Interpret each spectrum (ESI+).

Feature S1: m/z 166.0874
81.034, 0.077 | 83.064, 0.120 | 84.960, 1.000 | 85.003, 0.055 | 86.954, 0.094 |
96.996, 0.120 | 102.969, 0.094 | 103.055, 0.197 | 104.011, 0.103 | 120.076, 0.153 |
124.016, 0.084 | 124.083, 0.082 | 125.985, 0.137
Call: Best ion formula, uncertain: C9H12NO2+. Some main peaks are unassigned, so the spectrum may be mixed. Observed at 4.3 min.

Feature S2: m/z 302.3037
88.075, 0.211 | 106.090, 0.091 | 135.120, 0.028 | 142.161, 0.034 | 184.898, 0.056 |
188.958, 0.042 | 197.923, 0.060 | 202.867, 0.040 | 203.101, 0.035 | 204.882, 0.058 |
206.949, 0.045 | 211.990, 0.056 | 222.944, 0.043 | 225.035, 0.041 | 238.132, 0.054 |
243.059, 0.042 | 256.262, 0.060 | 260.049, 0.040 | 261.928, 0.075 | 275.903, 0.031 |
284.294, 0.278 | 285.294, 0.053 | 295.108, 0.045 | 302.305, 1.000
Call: Composition C18H40NO2+; not identified further. A better scan would help confirm this. Observed at 5.1 min.

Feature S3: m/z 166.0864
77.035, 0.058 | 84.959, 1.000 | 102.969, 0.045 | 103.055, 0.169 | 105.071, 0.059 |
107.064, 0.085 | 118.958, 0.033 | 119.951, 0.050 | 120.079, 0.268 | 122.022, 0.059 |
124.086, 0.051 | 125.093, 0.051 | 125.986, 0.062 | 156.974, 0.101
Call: Composition C9H12NO2+; not identified further. A better scan would help confirm this. Some main peaks are unassigned, so the spectrum may be mixed. Observed at 3.6 min.

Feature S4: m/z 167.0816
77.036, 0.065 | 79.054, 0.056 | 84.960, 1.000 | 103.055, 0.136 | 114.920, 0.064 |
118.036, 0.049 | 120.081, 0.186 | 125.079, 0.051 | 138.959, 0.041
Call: Small ions: 120.081 C8H10N+, 79.054 C6H7+. No confident formula. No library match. Observed at 4.8 min.

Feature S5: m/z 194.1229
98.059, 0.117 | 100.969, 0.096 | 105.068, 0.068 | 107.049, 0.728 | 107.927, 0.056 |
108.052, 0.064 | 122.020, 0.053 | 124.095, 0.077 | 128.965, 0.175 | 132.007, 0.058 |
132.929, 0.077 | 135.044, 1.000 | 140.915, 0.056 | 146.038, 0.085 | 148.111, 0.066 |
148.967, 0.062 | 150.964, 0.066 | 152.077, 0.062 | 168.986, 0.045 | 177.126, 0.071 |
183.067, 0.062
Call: No confident formula. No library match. Observed at 3.7 min.

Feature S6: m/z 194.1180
76.926, 0.035 | 83.939, 0.063 | 95.048, 0.066 | 99.001, 0.055 | 107.049, 0.529 C7H7O+ (C4H9NO lost) |
108.051, 0.111 | 128.036, 0.081 | 134.053, 0.071 | 135.044, 1.000 C8H7O2+ (C3H9N lost) | 136.046, 0.174 |
149.108, 0.065 | 150.106, 0.053 | 153.067, 0.069 | 154.940, 0.055 | 158.973, 0.069 |
162.920, 0.089 | 168.034, 0.052 | 175.026, 0.060 | 189.989, 0.052 | 192.112, 0.060 |
194.118, 0.177
Call: Composition C11H16NO2+; not identified further. A better scan would help confirm this. Estimated probability 0.97. Observed at 4.1 min.

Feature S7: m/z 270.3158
86.085, 0.005 | 100.113, 0.009 | 102.127, 0.049 C6H16N+ | 106.944, 0.006 | 115.931, 0.006 |
131.001, 0.010 | 132.934, 0.005 | 136.983, 0.006 | 152.073, 0.005 | 163.029, 0.005 |
175.104, 0.005 | 180.952, 0.006 | 184.204, 0.023 | 185.211, 0.006 | 186.222, 0.309 C12H28N+ (C6H12 lost) |
187.224, 0.033 | 188.082, 0.005 | 270.316, 1.000 precursor
Call: Composition C18H40N+; not identified further. Class: Organonitrogen compounds. A better scan would help confirm this. Estimated probability 0.97. Observed at 5.4 min.

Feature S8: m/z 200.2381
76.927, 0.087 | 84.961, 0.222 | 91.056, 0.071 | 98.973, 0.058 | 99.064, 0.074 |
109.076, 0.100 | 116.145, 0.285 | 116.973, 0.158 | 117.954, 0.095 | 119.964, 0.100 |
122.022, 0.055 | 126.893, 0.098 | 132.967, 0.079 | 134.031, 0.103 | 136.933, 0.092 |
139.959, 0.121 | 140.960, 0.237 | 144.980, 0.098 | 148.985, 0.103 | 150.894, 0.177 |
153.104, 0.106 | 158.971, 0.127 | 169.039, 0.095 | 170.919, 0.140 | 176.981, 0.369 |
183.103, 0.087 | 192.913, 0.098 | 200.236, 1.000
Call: Best ion formula, uncertain: C13H30N+. A better scan would help confirm this. Some main peaks are unassigned, so the spectrum may be mixed. Observed at 3.8 min.

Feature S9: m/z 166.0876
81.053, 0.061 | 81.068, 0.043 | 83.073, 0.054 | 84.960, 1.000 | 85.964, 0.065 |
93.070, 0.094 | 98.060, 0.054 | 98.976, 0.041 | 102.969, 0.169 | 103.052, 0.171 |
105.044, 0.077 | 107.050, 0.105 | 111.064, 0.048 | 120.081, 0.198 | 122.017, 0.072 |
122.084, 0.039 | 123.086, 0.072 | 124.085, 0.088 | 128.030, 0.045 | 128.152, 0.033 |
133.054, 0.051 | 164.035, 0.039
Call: Small ions: 120.081 C8H10N+, 107.050 C7H7O+, 98.060 C5H8NO+, 93.070 C7H9+. No confident formula. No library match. Observed at 5.0 min.

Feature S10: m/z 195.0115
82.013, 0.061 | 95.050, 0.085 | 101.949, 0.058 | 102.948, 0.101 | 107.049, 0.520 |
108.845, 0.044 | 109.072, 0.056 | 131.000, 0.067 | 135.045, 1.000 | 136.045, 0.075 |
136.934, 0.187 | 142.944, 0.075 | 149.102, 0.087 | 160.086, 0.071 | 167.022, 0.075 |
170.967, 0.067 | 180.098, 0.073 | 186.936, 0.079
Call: Tentative formulas, best first: C9H7O3S+ (score 0.14, explains 28%). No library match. Observed at 4.2 min.

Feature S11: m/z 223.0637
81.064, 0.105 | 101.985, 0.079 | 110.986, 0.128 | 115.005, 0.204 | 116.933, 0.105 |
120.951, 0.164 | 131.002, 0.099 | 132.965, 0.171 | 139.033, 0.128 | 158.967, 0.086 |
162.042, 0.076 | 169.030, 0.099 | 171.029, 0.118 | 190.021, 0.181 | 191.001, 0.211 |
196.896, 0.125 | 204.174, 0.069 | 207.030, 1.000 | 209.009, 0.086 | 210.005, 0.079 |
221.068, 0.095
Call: Best ion formula, uncertain: C9H19S3+. A better scan would help confirm this. Some main peaks are unassigned, so the spectrum may be mixed. Observed at 4.5 min.

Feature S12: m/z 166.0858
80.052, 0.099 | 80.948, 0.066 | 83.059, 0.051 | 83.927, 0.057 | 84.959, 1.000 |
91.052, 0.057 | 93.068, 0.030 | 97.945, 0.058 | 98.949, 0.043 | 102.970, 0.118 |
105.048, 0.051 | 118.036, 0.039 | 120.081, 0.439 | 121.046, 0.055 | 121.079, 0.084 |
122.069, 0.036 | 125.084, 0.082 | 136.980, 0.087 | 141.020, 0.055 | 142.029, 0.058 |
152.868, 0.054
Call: Likely formula C9H11NO2 ([M+H]+, ion C9H12NO2+). Some main peaks are unassigned, so the spectrum may be mixed. Observed at 3.1 min.

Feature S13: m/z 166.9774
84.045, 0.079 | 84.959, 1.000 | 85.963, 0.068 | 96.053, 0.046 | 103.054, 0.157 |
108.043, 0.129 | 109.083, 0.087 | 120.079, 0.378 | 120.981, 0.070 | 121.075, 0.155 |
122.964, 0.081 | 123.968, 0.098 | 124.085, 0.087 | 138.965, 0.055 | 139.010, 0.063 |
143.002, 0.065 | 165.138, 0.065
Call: No confident formula. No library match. Observed at 4.0 min.

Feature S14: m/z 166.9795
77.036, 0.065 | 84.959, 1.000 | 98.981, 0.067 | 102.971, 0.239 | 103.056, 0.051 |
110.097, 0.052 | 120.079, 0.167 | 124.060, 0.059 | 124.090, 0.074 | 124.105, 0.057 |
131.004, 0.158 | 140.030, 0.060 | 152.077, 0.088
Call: Neutral losses: HCl to 131.004. No confident formula. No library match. Observed at 3.4 min.

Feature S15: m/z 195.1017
79.055, 0.121 | 91.052, 0.143 | 95.049, 0.121 C6H7O+ | 98.060, 0.071 | 99.064, 0.051 |
107.048, 0.386 C7H7O+ (C4H8O2 lost) | 117.935, 0.087 | 119.083, 0.094 | 121.027, 0.103 | 127.877, 0.080 |
134.933, 0.091 | 135.043, 1.000 C8H7O2+ (C3H8O lost) | 136.946, 0.085 | 145.077, 0.105 | 149.066, 0.089 |
149.103, 0.103 | 151.087, 0.080 | 152.934, 0.098 | 154.075, 0.103 | 169.030, 0.085
Call: Likely formula C11H14O3 ([M+H]+, ion C11H15O3+). Estimated probability 0.88. Observed at 5.5 min.

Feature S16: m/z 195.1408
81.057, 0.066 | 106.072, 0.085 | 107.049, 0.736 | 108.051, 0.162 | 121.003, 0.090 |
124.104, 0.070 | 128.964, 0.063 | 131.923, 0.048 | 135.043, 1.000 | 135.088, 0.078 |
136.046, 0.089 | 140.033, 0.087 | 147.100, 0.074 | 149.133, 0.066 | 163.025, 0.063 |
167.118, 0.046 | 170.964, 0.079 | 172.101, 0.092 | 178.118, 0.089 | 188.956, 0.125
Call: No confident formula. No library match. Observed at 5.2 min.

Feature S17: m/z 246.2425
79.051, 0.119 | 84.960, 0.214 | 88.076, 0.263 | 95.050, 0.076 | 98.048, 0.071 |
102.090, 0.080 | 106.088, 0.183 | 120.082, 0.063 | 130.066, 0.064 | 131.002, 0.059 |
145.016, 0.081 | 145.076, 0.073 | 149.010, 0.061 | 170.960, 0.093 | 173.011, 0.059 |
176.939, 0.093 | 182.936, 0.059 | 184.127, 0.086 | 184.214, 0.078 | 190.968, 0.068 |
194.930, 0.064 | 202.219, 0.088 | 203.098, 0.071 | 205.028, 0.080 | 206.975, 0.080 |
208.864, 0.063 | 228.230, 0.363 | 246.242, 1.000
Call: Best ion formula, uncertain: C14H32NO2+. Observed at 3.6 min.

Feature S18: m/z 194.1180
76.927, 0.038 | 78.977, 0.041 | 83.053, 0.052 | 98.059, 0.052 C5H8NO+ (C6H8O lost) | 98.975, 0.094 |
101.954, 0.037 | 106.978, 0.031 | 107.048, 0.424 C7H7O+ (C4H9NO lost) | 116.059, 0.056 | 117.044, 0.043 |
119.047, 0.031 | 120.985, 0.039 | 128.961, 0.031 | 131.029, 0.042 | 131.919, 0.048 |
135.045, 1.000 C8H7O2+ (C3H9N lost) | 136.045, 0.161 | 145.958, 0.044 | 146.972, 0.052 | 151.045, 0.028 |
152.112, 0.042 | 160.031, 0.033 | 160.847, 0.035 | 161.071, 0.025 | 162.934, 0.044 |
168.947, 0.036 | 194.117, 0.086 precursor
Call: Composition C11H16NO2+; not identified further. A better scan would help confirm this. Estimated probability 0.97. Observed at 3.7 min.

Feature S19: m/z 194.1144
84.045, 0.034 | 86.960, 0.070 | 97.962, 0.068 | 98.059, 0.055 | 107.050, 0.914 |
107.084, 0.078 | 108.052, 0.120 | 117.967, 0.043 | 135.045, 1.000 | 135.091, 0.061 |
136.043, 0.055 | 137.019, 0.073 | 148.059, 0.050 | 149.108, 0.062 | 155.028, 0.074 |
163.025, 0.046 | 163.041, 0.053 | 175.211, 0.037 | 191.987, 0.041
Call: Small ions: 135.091 C8H11N2+. No confident formula. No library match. Observed at 5.2 min.

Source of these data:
MS platform: maXis
Sample: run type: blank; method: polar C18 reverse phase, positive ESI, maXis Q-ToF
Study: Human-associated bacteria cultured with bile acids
